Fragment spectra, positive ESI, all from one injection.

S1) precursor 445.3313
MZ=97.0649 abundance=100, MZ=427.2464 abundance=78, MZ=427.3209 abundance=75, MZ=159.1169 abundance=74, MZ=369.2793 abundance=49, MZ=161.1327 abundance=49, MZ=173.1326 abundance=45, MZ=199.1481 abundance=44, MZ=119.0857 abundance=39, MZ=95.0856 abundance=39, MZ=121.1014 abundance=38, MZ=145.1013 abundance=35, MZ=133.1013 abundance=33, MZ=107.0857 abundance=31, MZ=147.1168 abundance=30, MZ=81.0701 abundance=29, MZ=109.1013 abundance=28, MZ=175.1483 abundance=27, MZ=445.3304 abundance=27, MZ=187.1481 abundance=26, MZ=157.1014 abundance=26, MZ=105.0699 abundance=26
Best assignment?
Ion C28H45O4+, likely [M+H]+ of C28H44O4; structure open. Estimated probability 0.75. Eluted at 251 s.
Annotated peaks: 81.0701 C6H9+; 95.0856 C7H11+; 97.0649 C6H9O+; 105.0699 C8H9+; 107.0857 C8H11+; 109.1013 C8H13+; 119.0857 C9H11+; 145.1013 C11H13+; 147.1168 C11H15+; 157.1014 C12H13+; 159.1169 C12H15+; 161.1327 C12H17+; 173.1326 C13H17+; 175.1483 C13H19+; 187.1481 C14H19+; 199.1481 C15H19+; 369.2793 C25H37O2+ loss of C3H8O2; 427.3209 C28H43O3+ loss of H2O; 445.3304 C28H45O4+ precursor

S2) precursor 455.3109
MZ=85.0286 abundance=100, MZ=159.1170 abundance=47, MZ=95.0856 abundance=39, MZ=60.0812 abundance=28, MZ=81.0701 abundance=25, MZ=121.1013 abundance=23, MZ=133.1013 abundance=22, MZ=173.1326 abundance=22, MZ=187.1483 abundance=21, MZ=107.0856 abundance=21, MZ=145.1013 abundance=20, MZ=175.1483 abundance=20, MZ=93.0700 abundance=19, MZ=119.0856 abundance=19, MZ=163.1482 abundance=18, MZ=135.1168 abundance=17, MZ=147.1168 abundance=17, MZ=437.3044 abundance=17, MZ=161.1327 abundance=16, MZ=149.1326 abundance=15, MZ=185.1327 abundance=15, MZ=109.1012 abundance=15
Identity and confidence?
Best ion formula, uncertain: C27H44NaO4+. Estimated probability 0.60. Eluted at 257 s.
Annotated peaks: 81.0701 C6H9+; 85.0286 C4H5O2+; 93.0700 C7H9+; 95.0856 C7H11+; 107.0856 C8H11+; 109.1012 C8H13+; 119.0856 C9H11+; 135.1168 C10H15+; 145.1013 C11H13+; 147.1168 C11H15+; 149.1326 C11H17+; 159.1170 C12H15+; 161.1327 C12H17+; 163.1482 C12H19+; 173.1326 C13H17+; 175.1483 C13H19+; 185.1327 C14H17+; 187.1483 C14H19+; 437.3044 C27H42NaO3+ loss of H2O
Structure candidates for C27H44O4 [M+Na]+, most likely first: Calcitetrol, C=C1C(=CC=C2CCCC3(C)C2CCC3C(C)CCC(O)C(C)(C)O)CC(O)CC1O, p=0.47; none of these, p=0.53

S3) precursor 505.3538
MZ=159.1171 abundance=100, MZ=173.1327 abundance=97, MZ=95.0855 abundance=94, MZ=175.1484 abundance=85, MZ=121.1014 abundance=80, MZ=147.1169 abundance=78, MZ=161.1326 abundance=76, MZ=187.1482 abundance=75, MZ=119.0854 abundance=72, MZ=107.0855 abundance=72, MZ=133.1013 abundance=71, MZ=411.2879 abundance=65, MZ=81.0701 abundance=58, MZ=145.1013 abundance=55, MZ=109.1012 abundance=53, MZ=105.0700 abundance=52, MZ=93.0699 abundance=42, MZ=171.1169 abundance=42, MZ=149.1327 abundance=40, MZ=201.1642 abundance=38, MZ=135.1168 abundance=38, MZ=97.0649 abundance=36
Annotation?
Best ion formula, uncertain: C30H49O6+. This scan alone may not settle the call. Estimated probability 0.90. Eluted at 259 s.
Annotated peaks: 81.0701 C6H9+; 93.0699 C7H9+; 95.0855 C7H11+; 97.0649 C6H9O+; 105.0700 C8H9+; 107.0855 C8H11+; 109.1012 C8H13+; 119.0854 C9H11+; 135.1168 C10H15+; 145.1013 C11H13+; 147.1169 C11H15+; 149.1327 C11H17+; 159.1171 C12H15+; 161.1326 C12H17+; 171.1169 C13H15+; 173.1327 C13H17+; 175.1484 C13H19+; 187.1482 C14H19+; 201.1642 C15H21+; 411.2879 C27H39O3+ loss of C3H10O3

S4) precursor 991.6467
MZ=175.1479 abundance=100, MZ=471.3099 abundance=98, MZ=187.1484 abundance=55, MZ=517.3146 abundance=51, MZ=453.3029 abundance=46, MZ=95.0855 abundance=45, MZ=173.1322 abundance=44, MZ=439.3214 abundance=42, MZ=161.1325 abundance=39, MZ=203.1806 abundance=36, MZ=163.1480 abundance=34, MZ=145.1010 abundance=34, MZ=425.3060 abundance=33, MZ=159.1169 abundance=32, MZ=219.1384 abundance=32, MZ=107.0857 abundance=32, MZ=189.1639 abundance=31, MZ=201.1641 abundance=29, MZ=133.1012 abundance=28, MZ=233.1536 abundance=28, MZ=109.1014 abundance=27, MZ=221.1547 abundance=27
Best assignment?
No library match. No formula scored well. Fragments with one fitting formula: 173.1322 C13H17+, 163.1480 C12H19+, 161.1325 C12H17+, 159.1169 C12H15+, 145.1010 C11H13+, 109.1014 C8H13+, 107.0857 C8H11+, 95.0855 C7H11+. Eluted at 262 s.

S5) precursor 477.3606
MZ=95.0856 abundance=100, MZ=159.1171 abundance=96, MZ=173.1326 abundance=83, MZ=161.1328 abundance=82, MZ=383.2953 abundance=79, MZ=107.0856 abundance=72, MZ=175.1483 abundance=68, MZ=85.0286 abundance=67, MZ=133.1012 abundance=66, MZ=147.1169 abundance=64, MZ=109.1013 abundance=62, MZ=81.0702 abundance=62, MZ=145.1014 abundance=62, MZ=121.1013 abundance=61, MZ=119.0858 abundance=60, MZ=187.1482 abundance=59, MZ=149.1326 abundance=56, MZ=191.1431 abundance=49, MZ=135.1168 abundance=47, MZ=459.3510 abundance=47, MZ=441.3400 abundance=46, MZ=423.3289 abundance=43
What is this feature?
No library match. Tentative formulas, best first: C29H49O5+ (score 0.56, explains 96%); C26H53O5S+ (score 0.40, explains 100%). Assuming C29H49O5+: peaks explained: 383.2953 C26H39O2+, 191.1431 C13H19O+, 187.1482 C14H19+, 175.1483 C13H19+, 173.1326 C13H17+, 161.1328 C12H17+, 159.1171 C12H15+, 149.1326 C11H17+, 147.1169 C11H15+, 145.1014 C11H13+, 135.1168 C10H15+, 119.0858 C9H11+, 109.1013 C8H13+, 107.0856 C8H11+, 95.0856 C7H11+, 85.0286 C4H5O2+, 81.0702 C6H9+. Mass differences fit H2O to 459.3510, 2 H2O to 441.3400, 3 H2O to 423.3289. Eluted at 252 s.

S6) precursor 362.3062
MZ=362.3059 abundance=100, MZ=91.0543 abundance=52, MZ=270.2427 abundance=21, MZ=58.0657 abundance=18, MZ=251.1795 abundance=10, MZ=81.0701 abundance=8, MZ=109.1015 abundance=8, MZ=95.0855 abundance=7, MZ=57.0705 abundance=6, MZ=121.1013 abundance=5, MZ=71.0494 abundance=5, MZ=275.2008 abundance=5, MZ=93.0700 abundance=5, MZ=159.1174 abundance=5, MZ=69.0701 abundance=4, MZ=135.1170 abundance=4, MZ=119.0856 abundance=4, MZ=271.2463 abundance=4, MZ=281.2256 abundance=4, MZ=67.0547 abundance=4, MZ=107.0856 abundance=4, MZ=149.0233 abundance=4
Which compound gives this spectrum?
Likely C[N+](C)(CCCCCCCCCCCCCC(=O)O)Cc1ccccc1 or a close isomer (C23H40NO2, [M]+). Estimated probability 0.74. Eluted at 260 s.
Annotated peaks: 57.0705 C4H9+; 58.0657 C3H8N+; 67.0547 C5H7+; 69.0701 C5H9+; 71.0494 C4H7O+; 81.0701 C6H9+; 91.0543 C7H7+; 93.0700 C7H9+; 95.0855 C7H11+; 107.0856 C8H11+; 109.1015 C8H13+; 119.0856 C9H11+; 135.1170 C10H15+; 159.1174 C12H15+; 270.2427 C16H32NO2+ loss of C7H8; 275.2008 C18H27O2+ loss of C5H13N; 281.2256 C21H29+ loss of C2H11NO2; 362.3059 C23H40NO2+ precursor
Structure candidates for C23H40NO2 [M]+, most likely first: C[N+](C)(CCCCCCCCCCCCCC(=O)O)Cc1ccccc1, p=0.74; none of these, p=0.26

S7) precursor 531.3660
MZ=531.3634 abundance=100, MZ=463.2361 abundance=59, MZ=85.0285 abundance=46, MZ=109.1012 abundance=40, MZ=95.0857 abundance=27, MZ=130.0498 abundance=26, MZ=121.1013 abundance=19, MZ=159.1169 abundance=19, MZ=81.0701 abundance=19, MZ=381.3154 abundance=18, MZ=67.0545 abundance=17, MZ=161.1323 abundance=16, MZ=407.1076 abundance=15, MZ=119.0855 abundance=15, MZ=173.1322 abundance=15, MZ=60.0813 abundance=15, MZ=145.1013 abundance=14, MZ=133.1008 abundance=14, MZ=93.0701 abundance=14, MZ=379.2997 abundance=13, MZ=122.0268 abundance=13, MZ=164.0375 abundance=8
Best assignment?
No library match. No formula scored well. Fragments with one fitting formula: 173.1322 C13H17+, 161.1323 C12H17+, 159.1169 C12H15+, 145.1013 C11H13+, 130.0498 C5H8NO3+, 119.0855 C9H11+, 109.1012 C8H13+, 95.0857 C7H11+, 93.0701 C7H9+, 85.0285 C4H5O2+, 81.0701 C6H9+, 67.0545 C5H7+, 60.0813 C3H10N+. Eluted at 248 s.

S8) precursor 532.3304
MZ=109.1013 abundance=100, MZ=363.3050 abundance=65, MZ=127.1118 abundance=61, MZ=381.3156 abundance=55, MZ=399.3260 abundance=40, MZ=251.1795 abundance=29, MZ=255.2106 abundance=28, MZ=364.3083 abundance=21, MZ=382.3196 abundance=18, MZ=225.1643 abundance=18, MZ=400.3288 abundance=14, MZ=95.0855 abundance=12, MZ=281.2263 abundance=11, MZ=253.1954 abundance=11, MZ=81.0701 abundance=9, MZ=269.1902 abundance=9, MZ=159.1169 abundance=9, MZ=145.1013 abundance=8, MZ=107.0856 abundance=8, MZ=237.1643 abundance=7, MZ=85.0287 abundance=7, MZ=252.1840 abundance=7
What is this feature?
Best ion formula, uncertain: C27H50NO7S+. Estimated probability 0.54. Eluted at 260 s.
Annotated peaks: 81.0701 C6H9+; 85.0287 C4H5O2+; 95.0855 C7H11+; 107.0856 C8H11+; 109.1013 C8H13+; 127.1118 C8H15O+; 145.1013 C11H13+; 159.1169 C12H15+; 225.1643 C17H21+; 237.1643 C18H21+; 251.1795 C19H23+; 253.1954 C19H25+; 255.2106 C19H27+; 269.1902 C19H25O+; 281.2263 C21H29+

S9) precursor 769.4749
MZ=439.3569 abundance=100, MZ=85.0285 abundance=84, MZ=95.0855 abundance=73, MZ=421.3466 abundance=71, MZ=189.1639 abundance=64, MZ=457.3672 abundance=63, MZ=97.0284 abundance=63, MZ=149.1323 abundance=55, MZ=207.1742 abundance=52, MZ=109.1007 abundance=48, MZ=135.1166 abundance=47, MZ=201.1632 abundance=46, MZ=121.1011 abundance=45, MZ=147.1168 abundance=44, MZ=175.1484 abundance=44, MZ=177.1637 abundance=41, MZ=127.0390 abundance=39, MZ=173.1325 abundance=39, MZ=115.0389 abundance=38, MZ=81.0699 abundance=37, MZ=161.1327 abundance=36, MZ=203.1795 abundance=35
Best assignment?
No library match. No formula scored well. Fragments with one fitting formula: 173.1325 C13H17+, 161.1327 C12H17+, 149.1323 C11H17+, 147.1168 C11H15+, 135.1166 C10H15+, 115.0389 C5H7O3+, 109.1007 C8H13+, 95.0855 C7H11+, 85.0285 C4H5O2+, 81.0699 C6H9+. Eluted at 249 s.

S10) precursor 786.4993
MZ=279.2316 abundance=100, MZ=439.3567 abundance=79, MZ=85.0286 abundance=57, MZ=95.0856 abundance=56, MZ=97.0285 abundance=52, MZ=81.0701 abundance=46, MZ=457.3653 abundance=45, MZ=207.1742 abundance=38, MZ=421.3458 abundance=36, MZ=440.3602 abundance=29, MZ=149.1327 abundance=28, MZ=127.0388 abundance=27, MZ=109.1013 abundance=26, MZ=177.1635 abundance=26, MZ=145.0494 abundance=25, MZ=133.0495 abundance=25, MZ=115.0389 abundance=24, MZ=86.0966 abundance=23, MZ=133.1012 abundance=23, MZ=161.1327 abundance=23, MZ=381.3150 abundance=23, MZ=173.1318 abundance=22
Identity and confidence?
The ion is C41H72NO13+. This scan alone may not settle the call. Estimated probability 0.95. Eluted at 249 s.
Annotated peaks: 81.0701 C6H9+; 85.0286 C4H5O2+; 95.0856 C7H11+; 97.0285 C5H5O2+; 109.1013 C8H13+; 115.0389 C5H7O3+; 127.0388 C6H7O3+; 133.0495 C5H9O4+; 145.0494 C6H9O4+; 149.1327 C11H17+; 161.1327 C12H17+; 173.1318 C13H17+; 177.1635 C13H21+; 207.1742 C14H23O+; 279.2316 C18H31O2+; 381.3150 C27H41O+; 421.3458 C30H45O+; 439.3567 C30H47O2+; 457.3653 C30H49O3+

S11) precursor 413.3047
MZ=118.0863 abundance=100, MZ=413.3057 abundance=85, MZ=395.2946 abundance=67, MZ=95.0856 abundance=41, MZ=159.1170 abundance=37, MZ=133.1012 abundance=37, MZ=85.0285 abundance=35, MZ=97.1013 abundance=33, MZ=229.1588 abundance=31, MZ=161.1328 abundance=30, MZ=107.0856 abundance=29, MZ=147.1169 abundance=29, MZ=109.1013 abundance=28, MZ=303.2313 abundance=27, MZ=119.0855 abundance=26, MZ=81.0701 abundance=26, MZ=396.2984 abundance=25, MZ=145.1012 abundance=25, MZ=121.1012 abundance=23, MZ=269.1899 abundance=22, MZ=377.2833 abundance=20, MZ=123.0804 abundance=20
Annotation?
The ion is C27H41O3+. Estimated probability 0.92. Eluted at 253 s.
Annotated peaks: 81.0701 C6H9+; 85.0285 C4H5O2+; 95.0856 C7H11+; 97.1013 C7H13+; 107.0856 C8H11+; 109.1013 C8H13+; 119.0855 C9H11+; 123.0804 C8H11O+; 145.1012 C11H13+; 147.1169 C11H15+; 159.1170 C12H15+; 161.1328 C12H17+; 229.1588 C16H21O+; 269.1899 C19H25O+; 303.2313 C20H31O2+; 377.2833 C27H37O+ loss of 2 H2O; 395.2946 C27H39O2+ loss of H2O; 413.3057 C27H41O3+ precursor
Structure candidates for C27H40O3 [M+H]+, most likely first: Calcipotriol, C=C1C(=CC=C2CCCC3(C)C2CCC3C(C)C=CC(O)C2CC2)CC(O)CC1O, p=0.10; none of these, p=0.90

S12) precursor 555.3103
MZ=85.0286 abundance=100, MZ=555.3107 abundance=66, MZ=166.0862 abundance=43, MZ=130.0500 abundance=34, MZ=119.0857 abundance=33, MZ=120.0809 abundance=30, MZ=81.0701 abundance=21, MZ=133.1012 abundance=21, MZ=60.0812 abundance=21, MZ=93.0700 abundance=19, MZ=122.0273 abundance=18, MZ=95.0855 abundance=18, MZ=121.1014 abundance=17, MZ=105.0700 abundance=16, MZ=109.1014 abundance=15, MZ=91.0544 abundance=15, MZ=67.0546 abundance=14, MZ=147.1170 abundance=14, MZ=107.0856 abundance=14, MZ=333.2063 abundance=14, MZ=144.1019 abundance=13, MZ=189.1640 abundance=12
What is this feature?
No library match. No formula scored well. Fragments with one fitting formula: 147.1170 C11H15+, 130.0500 C5H8NO3+, 120.0809 C8H10N+, 119.0857 C9H11+, 109.1014 C8H13+, 107.0856 C8H11+, 105.0700 C8H9+, 95.0855 C7H11+, 93.0700 C7H9+, 91.0544 C7H7+, 85.0286 C4H5O2+, 81.0701 C6H9+, 67.0546 C5H7+, 60.0812 C3H10N+. Eluted at 252 s.

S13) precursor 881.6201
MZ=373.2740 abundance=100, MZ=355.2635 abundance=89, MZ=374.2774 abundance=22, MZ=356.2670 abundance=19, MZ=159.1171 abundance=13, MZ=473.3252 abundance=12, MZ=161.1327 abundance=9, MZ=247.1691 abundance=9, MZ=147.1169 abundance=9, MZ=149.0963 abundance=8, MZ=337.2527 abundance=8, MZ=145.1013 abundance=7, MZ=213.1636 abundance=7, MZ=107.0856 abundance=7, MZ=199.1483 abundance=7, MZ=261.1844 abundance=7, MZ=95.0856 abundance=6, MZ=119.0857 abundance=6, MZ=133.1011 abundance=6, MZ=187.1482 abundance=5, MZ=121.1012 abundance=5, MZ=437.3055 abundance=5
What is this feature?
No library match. No formula scored well. Fragments with one fitting formula: 161.1327 C12H17+, 159.1171 C12H15+, 147.1169 C11H15+, 145.1013 C11H13+, 119.0857 C9H11+, 107.0856 C8H11+, 95.0856 C7H11+. Eluted at 257 s.

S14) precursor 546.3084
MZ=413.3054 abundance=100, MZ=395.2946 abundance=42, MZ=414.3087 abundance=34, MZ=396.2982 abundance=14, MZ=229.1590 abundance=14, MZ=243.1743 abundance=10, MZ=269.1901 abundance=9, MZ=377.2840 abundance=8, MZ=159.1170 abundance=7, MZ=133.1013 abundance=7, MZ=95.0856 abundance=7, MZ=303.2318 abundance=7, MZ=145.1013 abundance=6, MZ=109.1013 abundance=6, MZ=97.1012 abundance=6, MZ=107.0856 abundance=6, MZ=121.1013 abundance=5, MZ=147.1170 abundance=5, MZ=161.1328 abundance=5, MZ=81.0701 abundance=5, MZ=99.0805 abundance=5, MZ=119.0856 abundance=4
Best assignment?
Best ion formula, uncertain: C27H48NO8S+. Eluted at 252 s.

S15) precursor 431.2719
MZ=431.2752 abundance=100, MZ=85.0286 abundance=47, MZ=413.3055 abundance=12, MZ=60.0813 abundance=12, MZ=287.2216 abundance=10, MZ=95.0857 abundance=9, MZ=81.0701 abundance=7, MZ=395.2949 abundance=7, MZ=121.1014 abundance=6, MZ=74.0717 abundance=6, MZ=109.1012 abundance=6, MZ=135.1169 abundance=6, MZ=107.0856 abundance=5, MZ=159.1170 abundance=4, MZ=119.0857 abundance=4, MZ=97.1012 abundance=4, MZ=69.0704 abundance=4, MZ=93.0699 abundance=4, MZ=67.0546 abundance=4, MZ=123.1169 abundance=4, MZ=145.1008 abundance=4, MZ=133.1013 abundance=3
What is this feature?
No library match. Tentative formulas, best first: C25H39N2O2S+ (score 0.12, explains 83%). Mass differences fit HCl to 395.2949. Fragments with one fitting formula: 159.1170 C12H15+, 145.1008 C11H13+, 135.1169 C10H15+, 123.1169 C9H15+, 119.0857 C9H11+, 109.1012 C8H13+, 107.0856 C8H11+, 97.1012 C7H13+, 95.0857 C7H11+, 93.0699 C7H9+, 85.0286 C4H5O2+, 81.0701 C6H9+, 74.0717 C2H8N3+, 69.0704 C5H9+, 67.0546 C5H7+, 60.0813 C3H10N+. Eluted at 259 s.

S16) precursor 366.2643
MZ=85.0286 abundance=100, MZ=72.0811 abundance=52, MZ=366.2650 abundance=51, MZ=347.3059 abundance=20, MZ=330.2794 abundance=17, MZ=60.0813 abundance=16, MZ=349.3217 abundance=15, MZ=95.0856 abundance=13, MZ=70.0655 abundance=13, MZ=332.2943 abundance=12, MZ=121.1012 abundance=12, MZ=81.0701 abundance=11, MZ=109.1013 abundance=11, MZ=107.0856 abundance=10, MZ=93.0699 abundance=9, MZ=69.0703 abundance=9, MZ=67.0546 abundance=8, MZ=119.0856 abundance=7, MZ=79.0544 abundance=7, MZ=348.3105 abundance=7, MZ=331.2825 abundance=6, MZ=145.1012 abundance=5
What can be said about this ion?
A weak lead: CAR 14:3, C21H35NO4, [M+H]+. Estimated probability 0.63. Eluted at 260 s.
Annotated peaks: 60.0813 C3H10N+; 67.0546 C5H7+; 69.0703 C5H9+; 70.0655 C4H8N+; 72.0811 C4H10N+; 79.0544 C6H7+; 81.0701 C6H9+; 85.0286 C4H5O2+; 93.0699 C7H9+; 95.0856 C7H11+; 107.0856 C8H11+; 109.1013 C8H13+; 119.0856 C9H11+; 145.1012 C11H13+; 366.2650 C21H36NO4+ precursor

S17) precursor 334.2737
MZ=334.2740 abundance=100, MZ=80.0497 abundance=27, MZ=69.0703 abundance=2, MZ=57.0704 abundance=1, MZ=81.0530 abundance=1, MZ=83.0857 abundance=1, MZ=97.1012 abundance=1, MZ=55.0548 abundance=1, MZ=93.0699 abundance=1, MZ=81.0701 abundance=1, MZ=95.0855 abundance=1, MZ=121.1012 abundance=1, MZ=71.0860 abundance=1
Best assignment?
Likely 16-pyridin-1-ium-1-ylhexadecanoic acid, O=C(O)CCCCCCCCCCCCCCC[n+]1ccccc1 or a close isomer (C21H36NO2, [M]+). Estimated probability 0.73. Eluted at 261 s.
Annotated peaks: 57.0704 C4H9+; 69.0703 C5H9+; 80.0497 C5H6N+; 83.0857 C6H11+; 334.2740 C21H36NO2+ precursor
Structure candidates for C21H36NO2 [M]+, most likely first: 16-pyridin-1-ium-1-ylhexadecanoic acid, O=C(O)CCCCCCCCCCCCCCC[n+]1ccccc1, p=0.73; none of these, p=0.27

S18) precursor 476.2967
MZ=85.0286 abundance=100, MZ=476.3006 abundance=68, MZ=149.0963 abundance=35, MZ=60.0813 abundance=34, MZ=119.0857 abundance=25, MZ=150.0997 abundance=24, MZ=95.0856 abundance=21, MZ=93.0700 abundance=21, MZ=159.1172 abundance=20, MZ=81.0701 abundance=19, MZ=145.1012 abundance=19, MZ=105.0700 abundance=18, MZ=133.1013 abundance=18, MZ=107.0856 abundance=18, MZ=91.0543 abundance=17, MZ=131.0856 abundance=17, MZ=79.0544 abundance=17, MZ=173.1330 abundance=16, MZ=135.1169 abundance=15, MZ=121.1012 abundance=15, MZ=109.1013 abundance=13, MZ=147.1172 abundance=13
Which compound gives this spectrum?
A weak lead: CAR 20:6;O2, C27H41NO6, [M+H]+. Estimated probability 0.67. Eluted at 255 s.
Annotated peaks: 60.0813 C3H10N+; 79.0544 C6H7+; 81.0701 C6H9+; 85.0286 C4H5O2+; 91.0543 C7H7+; 93.0700 C7H9+; 95.0856 C7H11+; 105.0700 C8H9+; 107.0856 C8H11+; 109.1013 C8H13+; 119.0857 C9H11+; 131.0856 C10H11+; 135.1169 C10H15+; 145.1012 C11H13+; 147.1172 C11H15+; 149.0963 C10H13O+; 159.1172 C12H15+; 173.1330 C13H17+; 476.3006 C27H42NO6+ precursor

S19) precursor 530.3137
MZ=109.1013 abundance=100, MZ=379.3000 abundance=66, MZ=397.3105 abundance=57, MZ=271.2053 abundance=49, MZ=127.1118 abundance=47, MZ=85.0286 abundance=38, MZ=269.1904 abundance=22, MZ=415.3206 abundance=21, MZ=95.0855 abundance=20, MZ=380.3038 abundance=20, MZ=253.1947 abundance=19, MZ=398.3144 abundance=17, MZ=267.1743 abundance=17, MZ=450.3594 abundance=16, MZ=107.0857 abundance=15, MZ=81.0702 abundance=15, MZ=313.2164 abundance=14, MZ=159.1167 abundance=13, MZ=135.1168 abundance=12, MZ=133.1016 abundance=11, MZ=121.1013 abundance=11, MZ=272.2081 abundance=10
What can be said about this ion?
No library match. No formula scored well. Mass differences fit SO3 to 450.3594. Fragments with one fitting formula: 159.1167 C12H15+, 135.1168 C10H15+, 109.1013 C8H13+, 107.0857 C8H11+, 95.0855 C7H11+, 85.0286 C4H5O2+, 81.0702 C6H9+. Eluted at 255 s.

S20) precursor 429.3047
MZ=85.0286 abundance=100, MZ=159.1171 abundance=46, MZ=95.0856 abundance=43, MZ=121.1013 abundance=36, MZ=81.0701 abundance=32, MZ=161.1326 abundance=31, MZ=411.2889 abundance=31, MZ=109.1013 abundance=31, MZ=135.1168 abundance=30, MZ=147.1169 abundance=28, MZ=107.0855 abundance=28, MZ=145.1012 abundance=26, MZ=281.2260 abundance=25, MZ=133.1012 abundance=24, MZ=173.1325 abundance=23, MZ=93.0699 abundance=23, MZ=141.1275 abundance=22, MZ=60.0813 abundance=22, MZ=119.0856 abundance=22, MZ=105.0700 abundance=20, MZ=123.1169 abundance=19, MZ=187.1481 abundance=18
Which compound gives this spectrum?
Best ion formula, uncertain: C21H41N4O5+. The call may need more than this one scan. Estimated probability 0.65. Eluted at 253 s.
Annotated peaks: 60.0813 C3H10N+; 81.0701 C6H9+; 85.0286 C4H5O2+; 93.0699 C7H9+; 95.0856 C7H11+; 105.0700 C8H9+; 107.0855 C8H11+; 109.1013 C8H13+; 119.0856 C9H11+; 123.1169 C9H15+; 135.1168 C10H15+; 141.1275 C9H17O+; 145.1012 C11H13+; 147.1169 C11H15+; 159.1171 C12H15+; 161.1326 C12H17+; 173.1325 C13H17+; 187.1481 C14H19+

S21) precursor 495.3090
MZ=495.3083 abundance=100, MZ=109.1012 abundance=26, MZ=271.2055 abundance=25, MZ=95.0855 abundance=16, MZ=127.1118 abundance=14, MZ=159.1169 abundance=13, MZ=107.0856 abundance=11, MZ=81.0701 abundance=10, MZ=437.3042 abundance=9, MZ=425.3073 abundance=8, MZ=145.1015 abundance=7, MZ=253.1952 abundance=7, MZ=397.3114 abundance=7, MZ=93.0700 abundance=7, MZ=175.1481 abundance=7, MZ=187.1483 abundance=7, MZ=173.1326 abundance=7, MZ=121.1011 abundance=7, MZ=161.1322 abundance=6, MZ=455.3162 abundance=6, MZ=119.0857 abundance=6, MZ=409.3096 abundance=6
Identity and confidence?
Best ion formula, uncertain: C29H44NaO5+. Estimated probability 0.74. Eluted at 255 s.
Annotated peaks: 81.0701 C6H9+; 93.0700 C7H9+; 95.0855 C7H11+; 107.0856 C8H11+; 109.1012 C8H13+; 119.0857 C9H11+; 127.1118 C8H15O+; 145.1015 C11H13+; 159.1169 C12H15+; 161.1322 C12H17+; 173.1326 C13H17+; 175.1481 C13H19+; 187.1483 C14H19+; 253.1952 C19H25+; 271.2055 C19H27O+; 397.3114 C27H41O2+ loss of C2H3NaO3; 425.3073 C28H41O3+ loss of CH3NaO2; 495.3083 C29H44NaO5+ precursor

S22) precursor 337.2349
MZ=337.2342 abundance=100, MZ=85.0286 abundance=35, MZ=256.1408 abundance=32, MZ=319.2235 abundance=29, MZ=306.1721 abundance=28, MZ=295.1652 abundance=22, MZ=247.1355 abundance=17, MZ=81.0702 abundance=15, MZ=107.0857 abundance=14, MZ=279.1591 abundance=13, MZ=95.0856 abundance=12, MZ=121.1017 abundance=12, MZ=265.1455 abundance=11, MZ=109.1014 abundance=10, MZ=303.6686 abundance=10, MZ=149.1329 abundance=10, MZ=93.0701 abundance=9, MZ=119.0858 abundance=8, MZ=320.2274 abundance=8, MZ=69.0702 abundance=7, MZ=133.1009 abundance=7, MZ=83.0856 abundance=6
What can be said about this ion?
Ion C18H34NaO4+, likely [M+Na]+ of C18H34O4; structure open. This scan alone may not settle the call. Estimated probability 0.90. Eluted at 253 s.
Annotated peaks: 69.0702 C5H9+; 81.0702 C6H9+; 83.0856 C6H11+; 85.0286 C4H5O2+; 93.0701 C7H9+; 95.0856 C7H11+; 107.0857 C8H11+; 109.1014 C8H13+; 119.0858 C9H11+; 149.1329 C11H17+; 319.2235 C18H32NaO3+ loss of H2O; 337.2342 C18H34NaO4+ precursor

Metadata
Source: Mus musculus
Acquired on: Q Exactive
Preparation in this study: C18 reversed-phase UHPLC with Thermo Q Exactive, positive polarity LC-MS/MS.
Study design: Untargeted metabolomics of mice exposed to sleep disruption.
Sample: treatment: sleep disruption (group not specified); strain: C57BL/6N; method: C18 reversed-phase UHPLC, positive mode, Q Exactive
Dataset: ONR MouseStudy
Tags: Sleep disruption
